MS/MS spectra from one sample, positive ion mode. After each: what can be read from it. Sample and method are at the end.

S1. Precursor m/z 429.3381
**Intense (> 20 %)** 151.0743, 165.0915 [C10H13O2+], 167.0707 [C9H11O3+]
**Moderate (5–20 %)** 97.1018 [C7H13+], 123.1177 [C9H15+], 137.0599 [C8H9O2+], 149.0583, 165.0557 [C9H9O3+], 168.0731, 177.0924 [C11H13O2+], 179.0692, 179.1092, 189.0922 [C12H13O2+], 191.0724, 191.1061 [C12H15O2+], 192.0774, 193.0823, 205.0875 [C12H13O3+], 207.1019 [C12H15O3+], 215.1083 [C14H15O2+], 221.1202, 247.1370
**Faint (≤ 5 %)** 69.0711, 152.0614, 161.0606 [C10H9O2+], 181.0899, 219.1029 [C13H15O3+], 427.2989
Call: Tentative composition C28H45O3+. Class: Prenol lipids. Estimated probability 0.89. tR 619 s.

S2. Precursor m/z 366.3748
**Intense (> 20 %)** 83.0865 [C6H11+], 97.1017 [C7H13+], 100.0767 [C5H10NO+], 121.1006 [C9H13+], 135.1170 [C10H15+], 144.1396 [C8H18NO+], 149.1313, 256.2645 [C16H34NO+], 366.3721 [C24H48NO+ precursor]
**Moderate (5–20 %)** 81.0702 [C6H9+], 88.0816, 93.0705 [C7H9+], 95.0872, 97.0649 [C6H9O+], 111.0812 [C7H11O+], 111.1203, 114.0932, 123.1185, 125.0959 [C8H13O+], 128.1102, 139.1091, 156.1403, 163.1489 [C12H19+], 167.0087, 198.1882, 226.2238, 282.3220, 331.3355 [C24H43+ (H2O + NH3 lost)]
Call: Likely the lipid FA 24:1 amide (C24H47NO, [M+H]+). Estimated probability 0.71. tR 620 s.

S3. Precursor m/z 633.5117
**Intense (> 20 %)** 261.2223 [C18H29O+], 335.2603 [C21H35O3+], 336.2643, 337.2757 [C21H37O3+], 338.2776, 597.4902 [C39H65O4+ (2 H2O lost)]
**Moderate (5–20 %)** 81.0715, 95.0863 [C7H11+], 107.0864 [C8H11+], 109.1018 [C8H13+], 121.1009 [C9H13+], 133.1020 [C10H13+], 135.1179 [C10H15+], 145.1025 [C11H13+], 147.1170 [C11H15+], 149.1331 [C11H17+], 161.1330 [C12H17+], 163.1497, 175.1488 [C13H19+], 245.2285 [C18H29+], 259.2068 [C18H27O+], 263.2400, 277.2172 [C18H29O2+], 339.2882 [C21H39O3+], 598.4950, 613.4861, 615.5028 [C39H67O5+ (H2O lost)], 631.4971
Call: [M+H]+ of C39H68O6; a weak lead is CCCCCC=CCC=CCCCCCCCC(=O)OCC(COO)OC(=O)CCCCCCCC=CCC=CCCCCC or something close to it. Estimated probability 0.52. tR 621 s.

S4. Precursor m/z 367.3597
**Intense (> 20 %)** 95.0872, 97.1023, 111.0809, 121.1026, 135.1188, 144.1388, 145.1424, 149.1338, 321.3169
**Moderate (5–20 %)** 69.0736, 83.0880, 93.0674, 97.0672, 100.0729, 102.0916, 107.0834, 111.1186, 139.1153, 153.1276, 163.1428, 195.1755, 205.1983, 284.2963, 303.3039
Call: Tentative composition C24H47O2+. This scan alone may not settle the call. Much of the strong signal is not assigned to this ion. tR 621 s.

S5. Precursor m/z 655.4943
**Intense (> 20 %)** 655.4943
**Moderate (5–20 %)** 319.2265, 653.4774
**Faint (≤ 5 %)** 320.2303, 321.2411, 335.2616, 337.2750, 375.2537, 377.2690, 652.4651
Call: Tentative composition C39H68NaO6+. tR 623 s.

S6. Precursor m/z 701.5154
**Intense (> 20 %)** 575.5063 [C37H67O4+], 576.5085, 601.5110, 603.5375 [C39H71O4+ (H3PO4 lost)]
**Moderate (5–20 %)** 95.0873, 119.0842, 123.1173 [C9H15+], 135.1180 [C10H15+], 155.0105 [C3H8O5P+], 183.0434 [C12H7O2+], 184.0721, 239.2362 [C16H31O+], 263.2416, 265.2523 [C18H33O+], 313.2740 [C19H37O3+], 337.2763 [C21H37O3+], 339.2893 [C21H39O3+], 559.4754 [C36H63O4+], 560.4694, 573.5023 [C34H70O4P+], 578.5153, 600.5092 [C39H68O4+•], 602.5294, 604.5374, 605.5502 [C39H73O4+ (HO4P lost)], 698.4597, 698.9616, 699.4619
Call: [M+H]+ of C39H73O8P; a weak lead is CCCCCC=CCC=CCCCCCCCC(=O)OCC(COP(=O)(O)OCC)OC(=O)CCCCCCCCCCCCCCC or something close to it. Estimated probability 0.52. tR 626 s.
Candidates for C39H73O8P [M+H]+, with the chance of each: 1-palmitoyl-2-linoleoyl-glycero-3-phosphoethanol, CCCCCC=CCC=CCCCCCCCC(=O)OC(COC(=O)CCCCCCCCCCCCCCC)COP(=O)(O)OCC: 0.30; CCCCCC=CCC=CCCCCCCCC(=O)OCC(COP(=O)(O)OCC)OC(=O)CCCCCCCCCCCCCCC: 0.14; CCCCCC=CCC=CCCCCCCCCCC(=O)OC(COC(=O)CCCCCCCCCCCCC)COP(=O)(O)OCC: 0.04; CCCCCCCC=CCCCCCCCC(=O)OCC(COP(=O)(O)OCC)OC(=O)CCCCCCCC=CCCCCCCC: 0.03; not listed: 0.49

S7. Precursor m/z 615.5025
**Intense (> 20 %)** 615.5027 [C39H67O5+ precursor]
**Moderate (5–20 %)** 109.1021 [C8H13+], 133.1021 [C10H13+], 149.1335 [C11H17+], 175.1531, 261.2212 [C18H29O+], 335.2612, 337.2768, 523.4566, 597.4873 [C39H65O4+ (H2O lost)], 598.4988 [C39H66O4+•]
**Faint (≤ 5 %)** 95.0893, 119.0868 [C9H11+], 121.1025 [C9H13+], 135.1179 [C10H15+], 145.1015 [C11H13+], 147.1175 [C11H15+], 159.1189, 163.1489 [C12H19+], 189.1638 [C14H21+], 245.2282 [C18H29+], 259.2080, 301.2553, 315.2701 [C22H35O+], 317.2521, 531.4088 [C33H55O5+ (C6H12 lost)], 541.4673, 613.4791
Call: Tentative composition C39H67O5+. tR 628 s.

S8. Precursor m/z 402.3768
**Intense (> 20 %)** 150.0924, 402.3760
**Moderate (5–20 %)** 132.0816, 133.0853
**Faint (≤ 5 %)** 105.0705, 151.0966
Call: By mass alone: 150.0924 C9H12NO+, 132.0816 C9H10N+. Ranked ion formulas (unconfirmed): C24H52NOS+ (70% of fragment height). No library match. tR 631 s.

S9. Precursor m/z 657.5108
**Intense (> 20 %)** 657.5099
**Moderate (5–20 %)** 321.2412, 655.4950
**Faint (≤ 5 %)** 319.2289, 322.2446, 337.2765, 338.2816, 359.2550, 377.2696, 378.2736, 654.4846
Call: Tentative composition C39H70NaO6+. This scan alone may not settle the call. tR 639 s.

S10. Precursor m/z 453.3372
**Intense (> 20 %)** 187.0378 [C9H8NaO3+]
**Moderate (5–20 %)** 188.0411, 205.0483, 453.3376 [C28H46NaO3+ precursor]
Call: Tentative composition C28H46NaO3+. Estimated probability 0.58. tR 640 s.
Candidates for C28H46O3 [M+Na]+, with the chance of each: Cc1c(O)cc2c(c1C=O)OC(C)(CCCC(C)CCCC(C)CCCC(C)C)CC2: 0.11; Cc1cc(O)c(C=O)c2c1OC(C)(CCCC(C)CCCC(C)CCCC(C)C)CC2: 0.10; CC(=O)c1c(O)ccc2c1OC(C)(CCCC(C)CCCC(C)CCCC(C)C)CC2: 0.06; CC(=O)c1cc2c(cc1O)OC(C)(CCCC(C)CCCC(C)CCCC(C)C)CC2: 0.04; not listed: 0.69

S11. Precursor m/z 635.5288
**Intense (> 20 %)** 337.2764 [C21H37O3+], 338.2800, 599.5076 [C39H67O4+ (2 H2O lost)]
**Moderate (5–20 %)** 95.0869, 109.1025, 263.2386 [C18H31O+], 339.2898 [C21H39O3+], 600.5094, 617.5168 [C39H69O5+ (H2O lost)]
**Faint (≤ 5 %)** 121.1024 [C9H13+], 123.1171 [C9H15+], 133.1016 [C10H13+], 149.1328 [C11H17+], 163.1498, 245.2276 [C18H29+], 335.2606 [C21H35O3+], 618.5233, 633.4522
Call: Tentative composition C39H71O6+. tR 640 s.

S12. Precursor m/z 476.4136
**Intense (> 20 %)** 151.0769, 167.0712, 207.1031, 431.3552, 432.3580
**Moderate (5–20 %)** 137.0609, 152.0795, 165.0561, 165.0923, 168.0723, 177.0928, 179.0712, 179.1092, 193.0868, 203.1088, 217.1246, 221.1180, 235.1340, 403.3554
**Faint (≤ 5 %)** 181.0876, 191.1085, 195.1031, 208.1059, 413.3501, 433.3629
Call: Losses from the precursor: C2H7N to 431.3552. By mass alone: 165.0923 C10H13O2+, 137.0609 C8H9O2+. Ranked ion formulas (unconfirmed): C27H58NO3S+ (59% of fragment height). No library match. tR 642 s.

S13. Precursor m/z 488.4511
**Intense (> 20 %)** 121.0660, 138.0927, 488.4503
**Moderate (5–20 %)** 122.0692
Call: By mass alone: 138.0927 C8H12NO+, 121.0660 C8H9O+. No confident formula. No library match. tR 647 s.

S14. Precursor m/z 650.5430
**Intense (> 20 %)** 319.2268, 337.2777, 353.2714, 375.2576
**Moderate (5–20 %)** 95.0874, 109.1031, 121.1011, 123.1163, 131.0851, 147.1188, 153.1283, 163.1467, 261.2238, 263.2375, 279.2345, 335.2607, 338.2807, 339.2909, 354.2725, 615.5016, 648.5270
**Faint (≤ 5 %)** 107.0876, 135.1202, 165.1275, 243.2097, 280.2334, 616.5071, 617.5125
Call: By mass alone: 153.1283 C10H17O+, 131.0851 C10H11+, 121.1011 C9H13+. No confident formula. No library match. tR 650 s.

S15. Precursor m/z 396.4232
**Intense (> 20 %)** 144.1386 [C8H18NO+], 396.4229 [C26H54NO+ precursor]
**Faint (≤ 5 %)** 88.0758 [C4H10NO+], 95.0859 [C7H11+], 102.0914 [C5H12NO+], 109.1028, 145.1424
Call: Tentative composition C26H54NO+. This scan alone may not settle the call. Estimated probability 0.83. tR 654 s.
Candidates for C26H53NO [M+H]+, with the chance of each: N-hexadecyldecanamide, CCCCCCCCCCCCCCCCNC(=O)CCCCCCCCC: 0.28; 16-methyl-N-octylheptadecanamide, CCCCCCCCNC(=O)CCCCCCCCCCCCCCC(C)C: 0.14; N-octyloctadecanamide, CCCCCCCCCCCCCCCCCC(=O)NCCCCCCCC: 0.10; not listed: 0.48

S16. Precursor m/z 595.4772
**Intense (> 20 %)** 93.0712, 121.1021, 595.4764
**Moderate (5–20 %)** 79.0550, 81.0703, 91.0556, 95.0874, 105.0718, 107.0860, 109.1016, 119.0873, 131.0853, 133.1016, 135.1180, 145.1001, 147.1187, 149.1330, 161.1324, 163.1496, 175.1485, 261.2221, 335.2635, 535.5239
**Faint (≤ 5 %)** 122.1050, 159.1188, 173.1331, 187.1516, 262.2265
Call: By mass alone: 173.1331 C13H17+, 163.1496 C12H19+, 161.1324 C12H17+, 149.1330 C11H17+, 135.1180 C10H15+, 133.1016 C10H13+, 131.0853 C10H11+, 121.1021 C9H13+, 109.1016 C8H13+, 107.0860 C8H11+, 81.0703 C6H9+, 79.0550 C6H7+. No confident formula. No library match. tR 654 s.

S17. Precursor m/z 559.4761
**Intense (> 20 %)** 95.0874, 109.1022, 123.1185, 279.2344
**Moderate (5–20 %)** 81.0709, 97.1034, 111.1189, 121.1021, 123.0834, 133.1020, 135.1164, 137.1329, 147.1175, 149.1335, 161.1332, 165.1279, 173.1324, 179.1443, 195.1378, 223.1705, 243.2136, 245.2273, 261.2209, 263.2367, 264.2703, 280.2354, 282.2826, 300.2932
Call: Composition C36H63O4+; not identified further. tR 659 s.

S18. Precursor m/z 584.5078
**Intense (> 20 %)** 304.2652 [C20H34NO+], 306.2810 [C20H36NO+], 307.2838, 324.2925 [C20H38NO2+]
**Moderate (5–20 %)** 305.2683, 322.2766 [C20H36NO2+]
**Faint (≤ 5 %)** 325.2962
Call: Ion C38H66NO3+, likely [M+H]+ of C38H65NO3; structure open. Estimated probability 0.84. tR 661 s.
Candidates for C38H65NO3 [M+H]+, with the chance of each: CCC=CCC=CCC=CCCCCCCCC(=O)NCCOC(=O)CCCCCCCC=CCC=CCCCCC (in silico): 0.11; not listed: 0.89

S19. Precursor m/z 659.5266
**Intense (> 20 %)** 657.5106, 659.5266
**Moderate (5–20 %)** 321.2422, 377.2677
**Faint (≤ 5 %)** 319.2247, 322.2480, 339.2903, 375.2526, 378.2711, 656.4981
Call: Composition C39H72NaO6+; not identified further. tR 662 s.

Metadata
Source given for the study: food metagenome
Instrument: maXis
Preparation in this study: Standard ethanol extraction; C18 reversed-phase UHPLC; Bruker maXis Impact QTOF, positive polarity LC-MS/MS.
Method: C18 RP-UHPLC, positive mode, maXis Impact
Extract: ethanol
Project: GFOP - Food - Plate11 grain nut
Keywords: Global FoodOmics, GFOP, food, grain, nut, metabolome
Repository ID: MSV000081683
